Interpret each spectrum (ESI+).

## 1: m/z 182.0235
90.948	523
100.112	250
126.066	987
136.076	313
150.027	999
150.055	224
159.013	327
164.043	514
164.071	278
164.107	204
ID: Probably not a sample metabolite as such: iron adduct ion, FeC4H14O4+. This scan alone may not settle the call. Confidence 0.88. Elutes at 610 s.

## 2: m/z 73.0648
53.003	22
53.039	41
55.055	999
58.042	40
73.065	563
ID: Ion C4H9O+, likely [M+H]+ of C4H8O; structure open. Confidence 0.95. Elutes at 611 s.
Peak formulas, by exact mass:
- 55.055: C4H7+ loss of H2O
- 73.065: C4H9O+ precursor
Structure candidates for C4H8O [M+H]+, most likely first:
- Butanone, CCC(C)=O (47%)
- 2-methylpropanal, CC(C)C=O (11%)
- something else (42%)

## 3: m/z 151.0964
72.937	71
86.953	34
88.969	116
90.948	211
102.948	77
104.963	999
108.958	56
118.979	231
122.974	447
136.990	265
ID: Ion C6H15O4+, likely [M+H]+ of C6H14O4; structure open. Much of the strong signal is not assigned to this ion. Elutes at 611 s.

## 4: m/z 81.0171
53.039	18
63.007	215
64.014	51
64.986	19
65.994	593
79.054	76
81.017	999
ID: Precursor loses H2O to 63.007. Elutes at 612 s.

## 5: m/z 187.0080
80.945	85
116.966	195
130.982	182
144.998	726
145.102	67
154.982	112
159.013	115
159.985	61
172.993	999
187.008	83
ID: Precursor loses CO to 159.013, CH4O to 154.982, C2H2O to 144.998. Elutes at 613 s.

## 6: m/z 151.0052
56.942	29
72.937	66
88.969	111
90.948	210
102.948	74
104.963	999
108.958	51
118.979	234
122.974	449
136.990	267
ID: Reads as inorganic or metal-containing ion. Confidence 0.80. Elutes at 613 s.

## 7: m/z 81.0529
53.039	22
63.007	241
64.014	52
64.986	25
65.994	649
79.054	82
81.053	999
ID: Best ion formula, uncertain: C5H6N+. What was isolated is the M+1 isotope of that ion. Elutes at 614 s.

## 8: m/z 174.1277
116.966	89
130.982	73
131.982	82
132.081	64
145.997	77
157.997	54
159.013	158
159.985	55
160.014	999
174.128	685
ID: Best ion formula, uncertain: C12H16N+. Another ion of the same compound would help confirm this. Much of the strong signal is not assigned to this ion. Elutes at 614 s.

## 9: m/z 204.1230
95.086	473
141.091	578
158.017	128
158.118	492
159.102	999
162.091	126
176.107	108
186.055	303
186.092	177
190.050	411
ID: Best ion formula, uncertain: C9H18NO4+. Confidence 0.75. Elutes at 614 s.
Peak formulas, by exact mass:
- 95.086: C7H11+ loss of C2H7NO4
- 141.091: C8H13O2+ loss of CH5NO2
- 158.118: C8H16NO2+ loss of CH2O2
- 159.102: C8H15O3+ loss of CH3NO

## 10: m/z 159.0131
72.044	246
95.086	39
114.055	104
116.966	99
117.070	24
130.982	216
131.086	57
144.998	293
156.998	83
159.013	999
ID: Precursor loses C2H4 to 130.982, C3H6 to 116.966. Elutes at 614 s.

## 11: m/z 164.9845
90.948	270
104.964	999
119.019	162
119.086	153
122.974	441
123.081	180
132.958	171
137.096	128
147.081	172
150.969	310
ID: Probably not a sample metabolite as such: iron adduct ion, FeC3H9O4+. Confidence 0.97. Elutes at 617 s.

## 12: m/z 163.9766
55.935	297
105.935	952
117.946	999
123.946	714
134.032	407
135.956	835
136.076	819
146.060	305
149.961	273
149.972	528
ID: Reads as inorganic or metal-containing ion. Confidence 0.80. Elutes at 617 s.

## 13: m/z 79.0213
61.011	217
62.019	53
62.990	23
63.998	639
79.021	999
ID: Best structure, with high confidence: Dimethyl sulfoxide, C[S+](C)[O-] (C2H6OS, [M+H]+). Confidence 0.90. Elutes at 617 s.
Peak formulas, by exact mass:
- 61.011: C2H5S+ loss of H2O
- 79.021: C2H7OS+ precursor
Structure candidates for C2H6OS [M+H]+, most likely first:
- Dimethyl sulfoxide, C[S+](C)[O-] (90%)
- something else (10%)

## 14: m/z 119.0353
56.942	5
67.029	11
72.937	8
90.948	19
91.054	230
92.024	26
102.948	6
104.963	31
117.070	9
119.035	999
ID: Best ion formula, uncertain: C5H3N4+. This spectrum alone may not be enough to confirm it. Elutes at 618 s.

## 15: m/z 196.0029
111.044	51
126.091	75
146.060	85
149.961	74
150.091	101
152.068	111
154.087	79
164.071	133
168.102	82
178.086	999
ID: Probably not a sample metabolite as such: iron adduct ion, FeC4H12O5+. This scan alone may not settle the call. Confidence 0.95. Elutes at 619 s.

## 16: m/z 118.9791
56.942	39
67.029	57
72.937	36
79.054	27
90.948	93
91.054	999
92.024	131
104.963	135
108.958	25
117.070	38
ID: No annotation. Elutes at 619 s.

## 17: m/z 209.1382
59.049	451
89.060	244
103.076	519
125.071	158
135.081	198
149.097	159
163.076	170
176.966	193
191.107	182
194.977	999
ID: By mass alone: 125.071 C6H9N2O+, 103.076 C5H11O2+, 89.060 C4H9O2+, 59.049 C3H7O+. Elutes at 619 s.

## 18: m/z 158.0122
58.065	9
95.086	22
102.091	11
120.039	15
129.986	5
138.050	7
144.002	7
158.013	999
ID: No annotation. Elutes at 620 s.

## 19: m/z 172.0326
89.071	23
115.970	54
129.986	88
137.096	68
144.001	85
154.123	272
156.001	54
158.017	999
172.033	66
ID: Unknown. Elutes at 621 s.

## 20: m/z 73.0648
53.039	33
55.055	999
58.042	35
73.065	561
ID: Ion C4H9O+, likely [M+H]+ of C4H8O; structure open. Confidence 0.95. Elutes at 621 s.
Peak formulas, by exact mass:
- 55.055: C4H7+ loss of H2O
- 73.065: C4H9O+ precursor
Structure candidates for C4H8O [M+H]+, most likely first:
- Butanone, CCC(C)=O (47%)
- 2-methylpropanal, CC(C)C=O (11%)
- something else (42%)

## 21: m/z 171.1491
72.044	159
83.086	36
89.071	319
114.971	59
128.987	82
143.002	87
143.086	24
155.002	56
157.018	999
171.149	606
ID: Best ion formula, uncertain: C9H19N2O+. Elutes at 622 s.

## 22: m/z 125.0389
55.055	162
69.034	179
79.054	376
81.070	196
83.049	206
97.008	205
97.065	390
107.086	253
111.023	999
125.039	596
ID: Precursor loses C2H4 to 97.008. Elutes at 623 s.

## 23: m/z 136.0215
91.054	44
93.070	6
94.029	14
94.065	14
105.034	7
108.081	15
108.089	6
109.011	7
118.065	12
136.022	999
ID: Best ion formula, uncertain: C7H6NS+. Elutes at 623 s.

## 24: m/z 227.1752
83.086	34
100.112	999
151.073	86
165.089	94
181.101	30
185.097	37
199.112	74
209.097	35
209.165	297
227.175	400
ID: Tentatively 1,8-diazacyclotetradecane-2,7-dione, O=C1CCCCC(=O)NCCCCCCN1 (C12H22N2O2, [M+H]+). Confidence 0.61. Elutes at 625 s.
Peak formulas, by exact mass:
- 100.112: C6H14N+ loss of C6H9NO2
- 209.165: C12H21N2O+ loss of H2O
- 227.175: C12H23N2O2+ precursor
Structure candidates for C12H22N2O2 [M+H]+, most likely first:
- 1,8-diazacyclotetradecane-2,7-dione, O=C1CCCCC(=O)NCCCCCCN1 (61%)
- something else (39%)

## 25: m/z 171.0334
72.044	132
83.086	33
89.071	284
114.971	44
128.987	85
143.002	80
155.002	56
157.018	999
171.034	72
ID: Probably not a sample metabolite as such: calcium adduct ion, CaC7H10NNa+. Confidence 0.72. Elutes at 627 s.

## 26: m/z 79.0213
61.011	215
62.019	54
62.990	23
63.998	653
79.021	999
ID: Best structure, with high confidence: Dimethyl sulfoxide, C[S+](C)[O-] (C2H6OS, [M+H]+). Confidence 0.90. Elutes at 628 s.
Peak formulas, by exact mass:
- 61.011: C2H5S+ loss of H2O
- 79.021: C2H7OS+ precursor
Structure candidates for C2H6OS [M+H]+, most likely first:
- Dimethyl sulfoxide, C[S+](C)[O-] (90%)
- something else (10%)

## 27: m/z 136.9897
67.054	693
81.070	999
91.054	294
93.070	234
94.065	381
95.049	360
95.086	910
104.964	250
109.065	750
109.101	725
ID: Precursor loses CH4O to 104.964. Elutes at 629 s.

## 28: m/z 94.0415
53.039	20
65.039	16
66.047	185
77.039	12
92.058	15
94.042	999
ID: Precursor loses CO to 66.047. By mass alone: 77.039 C6H5+, 65.039 C5H5+, 53.039 C4H5+. Elutes at 630 s.

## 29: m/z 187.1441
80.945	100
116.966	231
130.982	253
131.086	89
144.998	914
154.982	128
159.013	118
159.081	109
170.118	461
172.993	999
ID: Ion C9H19N2O2+, likely [M+H]+ of C9H18N2O2; structure open. Much of the strong signal is not assigned to this ion. Elutes at 630 s.

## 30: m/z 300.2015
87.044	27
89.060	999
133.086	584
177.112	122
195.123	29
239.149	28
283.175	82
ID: [M+NH4]+ of C12H26O7, probably Hexaethylene glycol, OCCOCCOCCOCCOCCOCCO. Confidence 0.80. Elutes at 630 s.
Peak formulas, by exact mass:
- 89.060: C4H9O2+
- 133.086: C6H13O3+ loss of C6H17NO4
- 283.175: C12H27O7+ loss of NH3
Structure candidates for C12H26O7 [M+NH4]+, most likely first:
- Hexaethylene glycol, OCCOCCOCCOCCOCCOCCO (80%)
- something else (20%)

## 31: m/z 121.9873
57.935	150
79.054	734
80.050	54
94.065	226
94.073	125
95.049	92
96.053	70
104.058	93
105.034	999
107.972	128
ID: No annotation. Elutes at 632 s.

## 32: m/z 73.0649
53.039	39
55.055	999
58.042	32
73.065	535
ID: Ion C4H9O+, likely [M+H]+ of C4H8O; structure open. Confidence 0.95. Elutes at 632 s.
Peak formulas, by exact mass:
- 55.055: C4H7+ loss of H2O
- 73.065: C4H9O+ precursor
Structure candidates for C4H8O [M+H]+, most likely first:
- Butanone, CCC(C)=O (47%)
- 2-methylpropanal, CC(C)C=O (11%)
- something else (42%)

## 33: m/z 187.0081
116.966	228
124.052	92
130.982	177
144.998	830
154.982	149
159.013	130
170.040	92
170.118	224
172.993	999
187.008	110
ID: Precursor loses CO to 159.013, CH4O to 154.982, C2H2O to 144.998. Elutes at 633 s.

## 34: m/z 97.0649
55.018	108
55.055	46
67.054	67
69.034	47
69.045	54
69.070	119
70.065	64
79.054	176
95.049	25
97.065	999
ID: Precursor loses H2O to 79.054, CO to 69.070, CH2O to 67.054, C3H6 to 55.018. By mass alone: 95.049 C6H7O+, 79.054 C6H7+, 69.070 C5H9+, 69.045 C3H5N2+, 69.034 C4H5O+, 67.054 C5H7+, 55.055 C4H7+, 55.018 C3H3O+. Elutes at 634 s.

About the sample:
Mass spectrometer: Q Exactive HF
Preparation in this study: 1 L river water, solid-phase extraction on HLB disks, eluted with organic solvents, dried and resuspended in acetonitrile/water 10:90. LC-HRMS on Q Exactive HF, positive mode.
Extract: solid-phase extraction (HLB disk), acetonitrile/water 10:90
Method: LC-HRMS Q Exactive HF, positive mode
Setting: river, Luxembourg monitoring
Material: river surface water
Data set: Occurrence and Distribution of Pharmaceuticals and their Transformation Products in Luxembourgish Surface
